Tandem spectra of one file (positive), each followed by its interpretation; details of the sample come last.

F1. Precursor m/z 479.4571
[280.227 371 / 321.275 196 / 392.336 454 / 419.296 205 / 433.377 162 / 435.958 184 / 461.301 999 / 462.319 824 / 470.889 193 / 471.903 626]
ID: Ion formula probably C30H59N2O2+. This scan alone may not settle the call. Much of the strong signal is not assigned to this ion. RT = 830 s

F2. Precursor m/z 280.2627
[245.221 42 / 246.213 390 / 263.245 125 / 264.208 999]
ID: Ion formula C18H34NO+; adduct and structure open. This scan alone may not settle the call. Much of the strong signal is not assigned to this ion. RT = 789 s

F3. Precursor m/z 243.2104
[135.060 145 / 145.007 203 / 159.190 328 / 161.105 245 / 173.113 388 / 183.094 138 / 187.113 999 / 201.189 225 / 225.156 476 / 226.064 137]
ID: Ion formula C18H27+; adduct and structure open. This scan alone may not settle the call. Much of the strong signal is not assigned to this ion. RT = 852 s

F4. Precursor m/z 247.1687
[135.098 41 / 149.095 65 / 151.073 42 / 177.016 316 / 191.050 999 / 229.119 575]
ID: Ion formula C16H23O2+; adduct and structure open. This scan alone may not settle the call. Much of the strong signal is not assigned to this ion. RT = 742 s

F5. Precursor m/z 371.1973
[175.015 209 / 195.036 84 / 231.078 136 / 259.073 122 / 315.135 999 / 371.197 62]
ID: Mass differences fit C4H8 to 315.135. Formula candidates: C19H32O5P+ (score 0.37, explains 81%). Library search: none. RT = 759 s

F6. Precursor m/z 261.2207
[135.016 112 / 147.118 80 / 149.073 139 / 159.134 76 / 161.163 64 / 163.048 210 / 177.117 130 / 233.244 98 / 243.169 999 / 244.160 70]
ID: Ion formula C18H29O+; adduct and structure open. This scan alone may not settle the call. Much of the strong signal is not assigned to this ion. RT = 799 s

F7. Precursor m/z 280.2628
[95.085 176 "C7H11+ loss of C11H23NO" / 109.101 163 "C8H13+ loss of C10H21NO" / 121.101 91 "C9H13+ loss of C9H21NO" / 123.117 123 "C9H15+ loss of C9H19NO" / 149.132 111 "C11H17+ loss of C7H17NO" / 161.132 93 / 179.179 91 "C13H23+ loss of C5H11NO" / 245.226 657 "C18H29+ loss of H2O + NH3" / 263.237 847 "C18H31O+ loss of NH3" / 280.263 999 "C18H34NO+ precursor"]
ID: A weak lead: FA 18:2 amide, C18H33NO, [M+H]+. RT = 832 s

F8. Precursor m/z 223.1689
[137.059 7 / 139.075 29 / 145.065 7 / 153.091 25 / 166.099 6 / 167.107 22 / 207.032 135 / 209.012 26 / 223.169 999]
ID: Likely siloxane background ion. RT = 717 s

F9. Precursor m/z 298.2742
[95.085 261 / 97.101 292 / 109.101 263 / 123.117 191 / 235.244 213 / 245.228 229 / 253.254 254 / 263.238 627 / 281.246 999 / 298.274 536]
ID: Ion formula probably C18H36NO2+. RT = 812 s

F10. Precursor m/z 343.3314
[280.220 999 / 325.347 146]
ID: Ion formula probably C20H43N2O2+. This scan alone may not settle the call. Much of the strong signal is not assigned to this ion. RT = 780 s

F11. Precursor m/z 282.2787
[95.085 80 "C7H11+ loss of C11H25NO" / 97.101 119 "C7H13+ loss of C11H23NO" / 111.117 86 "C8H15+ loss of C10H21NO" / 114.091 99 "C6H12NO+ loss of C12H24" / 128.107 85 "C7H14NO+ loss of C11H22" / 135.117 120 "C10H15+ loss of C8H21NO" / 149.132 99 "C11H17+ loss of C7H19NO" / 247.243 335 "C18H31+ loss of H2O + NH3" / 265.253 291 "C18H33O+ loss of NH3" / 282.279 999 "C18H36NO+ precursor"]
ID: A weak lead: FA 18:1 amide, C18H35NO, [M+H]+. RT = 763 s

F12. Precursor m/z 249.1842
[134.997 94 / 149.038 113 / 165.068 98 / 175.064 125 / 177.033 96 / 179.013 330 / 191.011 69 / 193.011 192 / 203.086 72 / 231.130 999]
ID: Ion formula C16H25O2+; adduct and structure open. This scan alone may not settle the call. Much of the strong signal is not assigned to this ion. RT = 840 s

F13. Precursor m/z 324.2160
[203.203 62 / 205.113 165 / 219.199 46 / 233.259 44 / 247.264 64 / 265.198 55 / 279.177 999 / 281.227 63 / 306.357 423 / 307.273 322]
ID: Ion formula probably C18H30NO4+. Much of the strong signal is not assigned to this ion. RT = 839 s

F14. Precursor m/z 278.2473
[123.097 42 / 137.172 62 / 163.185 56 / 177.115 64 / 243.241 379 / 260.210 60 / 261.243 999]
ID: Ion formula C18H32NO+; adduct and structure open. This scan alone may not settle the call. RT = 815 s

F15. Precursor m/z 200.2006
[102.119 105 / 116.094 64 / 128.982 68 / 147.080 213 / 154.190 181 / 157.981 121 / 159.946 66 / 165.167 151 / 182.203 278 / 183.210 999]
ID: Ion formula probably C12H26NO+. RT = 755 s

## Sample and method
Organism or sample type: Homo sapiens
Mass spectrometer: LTQ Orbitrap Velos
Study design: Human Calu-3 2B4 lung cells were mock-treated or infected with MERS-CoV variants (icMERS, RFP-reporter, and deletion mutants delta16, delta35, delta4b) and sampled over a time course. Lipid extracts were analysed to study the host lipidome response to infection.
Treatment: MERS-CoV delta4b mutant infection
Method: lipidomics, positive mode
Material: Calu-3 2B4 cells
Time: 7 hours
Project: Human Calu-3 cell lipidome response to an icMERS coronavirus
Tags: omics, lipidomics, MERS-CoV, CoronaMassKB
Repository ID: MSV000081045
